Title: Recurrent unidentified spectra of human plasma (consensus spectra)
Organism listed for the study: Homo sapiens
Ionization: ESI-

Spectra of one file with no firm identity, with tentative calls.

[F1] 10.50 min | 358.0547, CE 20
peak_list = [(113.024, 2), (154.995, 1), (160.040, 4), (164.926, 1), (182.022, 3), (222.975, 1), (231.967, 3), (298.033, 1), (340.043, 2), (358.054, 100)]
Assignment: Likely inorganic or metal-containing ion. This scan alone may not settle the call. Estimated probability 0.78.

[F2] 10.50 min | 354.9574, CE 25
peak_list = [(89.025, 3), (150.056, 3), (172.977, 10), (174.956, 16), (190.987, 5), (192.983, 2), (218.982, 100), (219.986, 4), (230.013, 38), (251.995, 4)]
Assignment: Likely inorganic or metal-containing ion. Estimated probability 0.80.

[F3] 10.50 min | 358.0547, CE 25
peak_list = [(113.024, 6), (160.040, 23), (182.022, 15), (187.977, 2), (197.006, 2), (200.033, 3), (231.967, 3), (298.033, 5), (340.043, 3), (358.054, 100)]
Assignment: Likely inorganic or metal-containing ion. This scan alone may not settle the call. Estimated probability 0.78.

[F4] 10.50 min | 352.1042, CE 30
peak_list = [(117.020, 15, "C4H5O4-"), (136.077, 100, "C8H10NO-"), (145.051, 22, "C6H9O4-"), (162.056, 20, "C9H8NO2- (C7H10O6 lost)"), (176.072, 12, "C10H10NO2- (C6H8O6 lost)"), (180.067, 27, "C9H10NO3- (C7H8O5 lost)"), (190.087, 14, "C11H12NO2- (C5H6O6 lost)"), (204.103, 37, "C12H14NO2- (C4H4O6 lost)"), (208.098, 16, "C11H14NO3- (C5H4O5 lost)"), (248.093, 37, "C13H14NO4- (C3H4O4 lost)")]
Assignment: Ion C16H18NO8-, likely [M-H]- of C16H19NO8; structure open. Estimated probability 0.88.

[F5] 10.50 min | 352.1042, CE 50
peak_list = [(85.030, 11, "C4H5O2-"), (102.949, 8), (121.053, 10, "C7H7NO-•"), (122.061, 14, "C7H8NO-"), (136.077, 100, "C8H10NO-"), (145.051, 10, "C6H9O4-"), (162.056, 23, "C9H8NO2- (C7H10O6 lost)"), (176.072, 11, "C10H10NO2- (C6H8O6 lost)"), (189.080, 11, "C11H11NO2-•"), (204.103, 8, "C12H14NO2- (C4H4O6 lost)")]
Assignment: Ion C16H18NO8-, likely [M-H]- of C16H19NO8; structure open. This scan alone may not settle the call. Estimated probability 0.82.

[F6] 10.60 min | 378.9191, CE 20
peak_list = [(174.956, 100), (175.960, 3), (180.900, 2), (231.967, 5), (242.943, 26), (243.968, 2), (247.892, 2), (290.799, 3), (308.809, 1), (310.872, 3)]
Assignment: Likely inorganic or metal-containing ion. Estimated probability 0.80.

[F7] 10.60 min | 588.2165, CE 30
peak_list = [(155.046, 11, "C6H7N2O3-"), (173.057, 6, "C6H9N2O4-"), (237.124, 3), (255.135, 3), (270.073, 3), (281.114, 100, "C13H17N2O5-"), (282.117, 9), (299.125, 26, "C13H19N2O6-"), (316.959, 3), (396.141, 14, "C17H22N3O8- (C6H12N2O5 lost)")]
Assignment: Ion C23H34N5O13-, likely [M-H]- of C23H35N5O13; structure open. This scan alone may not settle the call. Estimated probability 0.85.

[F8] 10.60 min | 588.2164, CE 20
peak_list = [(270.073, 5, "C10H12N3O6-"), (281.114, 73, "C13H17N2O5-"), (282.117, 6), (299.125, 17, "C13H19N2O6-"), (384.946, 4), (396.141, 100, "C17H22N3O8- (C6H12N2O5 lost)"), (397.144, 13), (414.152, 4, "C17H24N3O9- (C6H10N2O4 lost)"), (570.205, 15, "C23H32N5O12- (H2O lost)"), (588.215, 9, "C23H34N5O13- (precursor)")]
Assignment: Ion C23H34N5O13-, likely [M-H]- of C23H35N5O13; structure open. This scan alone may not settle the call. Estimated probability 0.82.

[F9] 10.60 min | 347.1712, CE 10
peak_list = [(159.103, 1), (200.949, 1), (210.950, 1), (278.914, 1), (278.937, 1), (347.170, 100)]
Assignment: Tentative composition C16H27O8-.

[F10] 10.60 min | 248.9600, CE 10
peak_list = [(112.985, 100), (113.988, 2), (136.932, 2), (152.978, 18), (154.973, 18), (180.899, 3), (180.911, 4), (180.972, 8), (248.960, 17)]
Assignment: Likely inorganic or metal-containing ion. This scan alone may not settle the call. Estimated probability 0.77.

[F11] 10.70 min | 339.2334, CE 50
peak_list = [(89.024, 1), (129.004, 1), (156.999, 1), (163.113, 100, "C11H15O- (C12H16O lost)"), (164.116, 8), (203.014, 1)]
Assignment: Likely 2,2`-Methylenebis(6-tert-butyl-p-cresol), Cc1cc(Cc2cc(C)cc(C(C)(C)C)c2O)c(O)c(C(C)(C)C)c1 (C23H32O2, [M-H]-). Estimated probability 0.80.
Structure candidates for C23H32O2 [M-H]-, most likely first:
2,2`-Methylenebis(6-tert-butyl-p-cresol), Cc1cc(Cc2cc(C)cc(C(C)(C)C)c2O)c(O)c(C(C)(C)C)c1, p=80%
other, p=20%

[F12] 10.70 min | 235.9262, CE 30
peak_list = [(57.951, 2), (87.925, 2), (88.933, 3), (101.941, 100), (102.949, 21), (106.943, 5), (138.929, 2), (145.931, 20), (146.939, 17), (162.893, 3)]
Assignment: Likely inorganic or metal-containing ion. Estimated probability 0.80.

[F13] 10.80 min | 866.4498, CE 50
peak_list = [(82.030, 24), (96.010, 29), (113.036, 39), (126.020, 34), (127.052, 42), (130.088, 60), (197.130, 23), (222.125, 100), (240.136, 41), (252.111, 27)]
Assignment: By mass alone: 130.088 C6H12NO2-, 126.020 C5H4NO3-, 96.010 C4H2NO2-.

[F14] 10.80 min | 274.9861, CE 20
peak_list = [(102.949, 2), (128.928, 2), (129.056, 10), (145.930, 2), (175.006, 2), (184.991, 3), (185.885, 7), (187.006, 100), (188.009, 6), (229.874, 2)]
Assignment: Formula candidates: C9H7O8S-, score 0.21.

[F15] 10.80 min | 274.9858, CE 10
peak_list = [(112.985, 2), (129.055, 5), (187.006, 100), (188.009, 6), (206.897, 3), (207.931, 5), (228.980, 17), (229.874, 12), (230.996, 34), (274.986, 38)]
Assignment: Precursor loses CO2 to 230.996, CH2O2 to 228.980.

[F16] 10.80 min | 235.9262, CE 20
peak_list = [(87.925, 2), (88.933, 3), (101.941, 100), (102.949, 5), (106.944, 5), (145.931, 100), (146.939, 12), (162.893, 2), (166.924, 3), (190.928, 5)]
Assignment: Likely inorganic or metal-containing ion. Estimated probability 0.80.

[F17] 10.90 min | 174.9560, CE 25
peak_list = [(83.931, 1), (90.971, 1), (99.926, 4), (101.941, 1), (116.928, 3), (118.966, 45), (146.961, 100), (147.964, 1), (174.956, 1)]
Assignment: Probably not a sample metabolite as such: calcium adduct ion, CaC3H3O6-. Estimated probability 0.89.

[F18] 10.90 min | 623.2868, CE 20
peak_list = [(311.140, 100, "C18H19N2O3-"), (312.143, 12)]
Assignment: Tentative composition C36H39N4O6-. Estimated probability 0.66.

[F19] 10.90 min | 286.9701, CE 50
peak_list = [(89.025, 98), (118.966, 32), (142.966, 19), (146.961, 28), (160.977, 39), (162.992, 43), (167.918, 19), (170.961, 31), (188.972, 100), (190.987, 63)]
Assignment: Likely inorganic or metal-containing ion. Estimated probability 0.80.

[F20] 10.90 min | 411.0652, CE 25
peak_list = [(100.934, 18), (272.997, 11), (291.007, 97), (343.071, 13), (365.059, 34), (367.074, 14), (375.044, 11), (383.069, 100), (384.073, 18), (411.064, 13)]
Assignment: Precursor loses CO to 383.069, 2 H2O to 375.044, CO2 to 367.074, CH2O2 to 365.059.

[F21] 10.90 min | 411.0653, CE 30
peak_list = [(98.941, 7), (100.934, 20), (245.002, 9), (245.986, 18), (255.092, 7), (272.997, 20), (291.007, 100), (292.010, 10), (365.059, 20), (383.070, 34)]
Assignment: Precursor loses CO to 383.070, CH2O2 to 365.059. Formula candidates: C20H15N2O6S-, score 0.68. If C20H15N2O6S-: peaks explained: 383.070 C19H15N2O5S-, 365.059 C19H13N2O4S-, 291.007 C12H7N2O5S-, 255.092 C18H11N2-.

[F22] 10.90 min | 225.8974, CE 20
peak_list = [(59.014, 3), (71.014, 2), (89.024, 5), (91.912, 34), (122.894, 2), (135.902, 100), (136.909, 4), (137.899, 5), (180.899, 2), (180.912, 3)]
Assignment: Likely inorganic or metal-containing ion. Estimated probability 0.80.

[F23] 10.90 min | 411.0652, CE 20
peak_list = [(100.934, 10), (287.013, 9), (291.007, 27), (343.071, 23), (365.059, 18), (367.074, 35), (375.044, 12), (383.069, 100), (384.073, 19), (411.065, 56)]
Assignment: Precursor loses CO to 383.069, 2 H2O to 375.044, CO2 to 367.074, CH2O2 to 365.059.

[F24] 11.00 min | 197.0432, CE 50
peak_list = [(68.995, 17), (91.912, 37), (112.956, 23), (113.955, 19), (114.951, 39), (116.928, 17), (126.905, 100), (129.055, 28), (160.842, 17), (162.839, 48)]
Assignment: Likely inorganic or metal-containing ion. Estimated probability 0.80.

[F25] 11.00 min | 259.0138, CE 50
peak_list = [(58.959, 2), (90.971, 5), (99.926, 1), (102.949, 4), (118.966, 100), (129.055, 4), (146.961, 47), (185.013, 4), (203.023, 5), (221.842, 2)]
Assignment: Likely inorganic or metal-containing ion. Estimated probability 0.80.

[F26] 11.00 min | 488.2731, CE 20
peak_list = [(174.088, 3, "C6H12N3O3-"), (256.878, 1), (259.014, 1), (343.071, 2), (359.043, 1), (428.251, 1), (458.262, 19, "C20H36N5O7- (CH2O lost)"), (459.264, 3), (470.261, 3, "C21H36N5O7- (H2O lost)"), (488.272, 100, "C21H38N5O8- (precursor)")]
Assignment: Ion C21H38N5O8-, likely [M-H]- of C21H39N5O8; structure open. Estimated probability 0.90.

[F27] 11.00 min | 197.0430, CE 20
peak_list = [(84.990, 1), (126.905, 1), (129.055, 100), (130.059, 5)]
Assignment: Likely inorganic or metal-containing ion. This scan alone may not settle the call. Estimated probability 0.78.

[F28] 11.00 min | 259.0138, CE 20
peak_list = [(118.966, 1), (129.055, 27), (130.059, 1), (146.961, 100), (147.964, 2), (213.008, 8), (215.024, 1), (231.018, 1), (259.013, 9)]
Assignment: Likely inorganic or metal-containing ion. This scan alone may not settle the call. Estimated probability 0.78.

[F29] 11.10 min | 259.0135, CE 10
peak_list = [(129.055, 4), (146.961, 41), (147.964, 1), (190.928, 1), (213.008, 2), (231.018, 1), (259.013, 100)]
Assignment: Likely inorganic or metal-containing ion. This scan alone may not settle the call. Estimated probability 0.78.

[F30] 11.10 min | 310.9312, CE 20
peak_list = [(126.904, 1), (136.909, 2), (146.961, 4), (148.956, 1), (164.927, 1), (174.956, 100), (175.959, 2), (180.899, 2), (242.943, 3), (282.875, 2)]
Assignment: Likely inorganic or metal-containing ion. Estimated probability 0.80.

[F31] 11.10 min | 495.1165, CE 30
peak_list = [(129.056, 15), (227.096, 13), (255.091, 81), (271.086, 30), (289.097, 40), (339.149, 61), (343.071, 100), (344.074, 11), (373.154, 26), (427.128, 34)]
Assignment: By mass alone: 129.056 C6H9O3-. Formula candidates: C24H23N4O4S2-, score 0.12.

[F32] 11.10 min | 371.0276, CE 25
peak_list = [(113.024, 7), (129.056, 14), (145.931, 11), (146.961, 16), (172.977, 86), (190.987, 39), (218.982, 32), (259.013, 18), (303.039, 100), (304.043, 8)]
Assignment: By mass alone: 129.056 C6H9O3-, 113.024 C5H5O3-.

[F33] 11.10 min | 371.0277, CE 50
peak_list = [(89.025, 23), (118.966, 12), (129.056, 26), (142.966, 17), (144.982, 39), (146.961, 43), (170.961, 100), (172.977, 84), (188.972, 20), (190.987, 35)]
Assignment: Likely inorganic or metal-containing ion. Estimated probability 0.65.

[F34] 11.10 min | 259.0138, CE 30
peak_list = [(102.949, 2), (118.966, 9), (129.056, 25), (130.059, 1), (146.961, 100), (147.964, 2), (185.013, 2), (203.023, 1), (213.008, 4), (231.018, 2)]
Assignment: Likely inorganic or metal-containing ion. This scan alone may not settle the call. Estimated probability 0.78.
